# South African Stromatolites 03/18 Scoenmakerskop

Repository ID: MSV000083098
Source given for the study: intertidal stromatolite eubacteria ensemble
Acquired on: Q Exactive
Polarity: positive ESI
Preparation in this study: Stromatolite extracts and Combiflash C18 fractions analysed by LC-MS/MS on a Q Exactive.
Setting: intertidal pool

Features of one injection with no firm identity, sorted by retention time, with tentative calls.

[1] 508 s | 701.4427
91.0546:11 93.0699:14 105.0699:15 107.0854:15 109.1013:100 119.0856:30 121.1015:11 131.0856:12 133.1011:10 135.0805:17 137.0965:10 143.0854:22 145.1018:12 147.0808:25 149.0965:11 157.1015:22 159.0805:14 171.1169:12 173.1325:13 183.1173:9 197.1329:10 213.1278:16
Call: [M+H]+ of C44H60O7; a weak lead is Fcoxanthin acetate, CC(=O)OC1CC(C)(C)C(=C=CC(C)=CC=CC(C)=CC=CC=C(C)C=CC=C(C)C(=O)CC23OC2(C)CC(OC(C)=O)CC3(C)C)C(C)(O)C1 or something close to it.
Structure candidates for C44H60O7 [M+H]+, most likely first: Fcoxanthin acetate, CC(=O)OC1CC(C)(C)C(=C=CC(C)=CC=CC(C)=CC=CC=C(C)C=CC=C(C)C(=O)CC23OC2(C)CC(OC(C)=O)CC3(C)C)C(C)(O)C1 14% | CC(=O)OC1CC(C)(C)C(=C=CC(C)=CC=CC(C)=CC=CC=C(C)C=CC=C(C)C(=O)CC23OC2(C)CC(O)CC3(C)C)C(C)(OC(C)=O)C1 (in silico) 4% | none of these 82%
Assigned peaks: 213.1278 = C15H17O+ | 197.1329 = C15H17+ | 183.1173 = C14H15+ | 173.1325 = C13H17+ | 171.1169 = C13H15+ | 159.0805 = C11H11O+ | 157.1015 = C12H13+ | 149.0965 = C10H13O+ | 147.0808 = C10H11O+ | 145.1018 = C11H13+ | 143.0854 = C11H11+ | 137.0965 = C9H13O+ | 135.0805 = C9H11O+ | 133.1011 = C10H13+ | 131.0856 = C10H11+ | 121.1015 = C9H13+ | 119.0856 = C9H11+ | 109.1013 = C8H13+ | 107.0854 = C8H11+ | 105.0699 = C8H9+ | 93.0699 = C7H9+ | 91.0546 = C7H7+

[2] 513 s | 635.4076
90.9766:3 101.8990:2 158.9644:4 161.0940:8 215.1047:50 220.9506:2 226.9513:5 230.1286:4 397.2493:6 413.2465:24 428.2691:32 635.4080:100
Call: Ion C41H56NaO4+, likely [M+Na]+ of C41H56O4; structure open. Another ion of the same compound would help confirm this.
Assigned peaks: 635.4080 = C41H56NaO4+ (precursor) | 428.2691 = C28H37NaO2+• | 397.2493 = C27H34NaO+ | 215.1047 = C12H16NaO2+ | 161.0940 = C9H14NaO+

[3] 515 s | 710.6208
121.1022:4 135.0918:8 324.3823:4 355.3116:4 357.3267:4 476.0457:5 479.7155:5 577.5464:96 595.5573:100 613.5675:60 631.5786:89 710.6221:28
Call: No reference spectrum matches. Candidate ion formulas, none certain: C45H80N3O3+ 0.11. Fragments with one fitting formula: 135.0918 C8H11N2+.

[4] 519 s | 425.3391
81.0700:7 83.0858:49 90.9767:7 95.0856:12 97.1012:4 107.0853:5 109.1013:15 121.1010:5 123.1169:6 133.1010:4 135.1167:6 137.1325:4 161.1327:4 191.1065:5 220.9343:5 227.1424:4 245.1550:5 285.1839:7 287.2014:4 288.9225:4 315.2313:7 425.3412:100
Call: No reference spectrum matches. Candidate ion formulas, none certain: C24H45N2O4+ 0.10. Fragments with one fitting formula: 161.1327 C12H17+, 137.1325 C10H17+, 135.1167 C10H15+, 133.1010 C10H13+, 123.1169 C9H15+, 121.1010 C9H13+, 109.1013 C8H13+, 107.0853 C8H11+, 97.1012 C7H13+, 95.0856 C7H11+, 83.0858 C6H11+, 81.0700 C6H9+.

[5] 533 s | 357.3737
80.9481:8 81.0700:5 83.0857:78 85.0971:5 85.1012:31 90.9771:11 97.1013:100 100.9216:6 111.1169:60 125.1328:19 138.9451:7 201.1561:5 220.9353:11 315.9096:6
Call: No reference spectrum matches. Candidate ion formulas, none certain: C23H49O2+ 0.61. If right, neutral C23H48O2, [M+H]+. If C23H49O2+: fragment formulas: 125.1328 C9H17+, 111.1169 C8H15+, 97.1013 C7H13+, 85.1012 C6H13+, 83.0857 C6H11+, 81.0700 C6H9+.

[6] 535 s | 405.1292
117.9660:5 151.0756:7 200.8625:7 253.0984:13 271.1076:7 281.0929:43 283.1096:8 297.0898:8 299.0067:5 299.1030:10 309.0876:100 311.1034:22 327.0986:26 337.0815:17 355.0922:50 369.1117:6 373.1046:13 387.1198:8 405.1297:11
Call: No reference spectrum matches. Candidate ion formulas, none certain: C19H21N2O8+ 0.83. If right, neutral C19H20N2O8, [M+H]+. If C19H21N2O8+: peaks explained: 387.1198 C19H19N2O7+, 373.1046 C18H17N2O7+, 355.0922 C18H15N2O6+, 337.0815 C18H13N2O5+, 327.0986 C17H15N2O5+, 311.1034 C17H15N2O4+, 309.0876 C17H13N2O4+, 299.1030 C16H15N2O4+, 281.0929 C16H13N2O3+, 271.1076 C15H15N2O3+, 253.0984 C15H13N2O2+, 151.0756 C9H11O2+.

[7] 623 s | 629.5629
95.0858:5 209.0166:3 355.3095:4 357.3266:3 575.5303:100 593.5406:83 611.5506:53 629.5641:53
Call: Likely inorganic or metal-containing ion.

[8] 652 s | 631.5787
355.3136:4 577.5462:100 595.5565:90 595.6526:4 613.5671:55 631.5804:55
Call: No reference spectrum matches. Candidate ion formulas, none certain: C40H75N2O3+ 0.74. If right, neutral C40H74N2O3, [M+H]+. If C40H75N2O3+: peaks explained: 613.5671 C40H73N2O2+, 595.5565 C40H71N2O+, 577.5462 C40H69N2+. Losses from the precursor: H2O to 613.5671, 2 H2O to 595.5565, 3 H2O to 577.5462.
